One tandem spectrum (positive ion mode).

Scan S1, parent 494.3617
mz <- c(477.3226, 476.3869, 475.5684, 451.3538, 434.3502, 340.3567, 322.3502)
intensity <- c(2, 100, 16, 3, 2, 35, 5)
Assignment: Composition C25H53NO6P+; not identified further. This scan alone may not settle the call. Some main peaks are unassigned, so the spectrum may be mixed. RT = 765 s

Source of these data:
Source: Homo sapiens
Mass spectrometer: LTQ Orbitrap Velos
Treatment: SARS-CoV-2 infection (USA-WA1/2020)
Strain: HEK293T-ACE2
Material: cells
Time: 24 h
Title: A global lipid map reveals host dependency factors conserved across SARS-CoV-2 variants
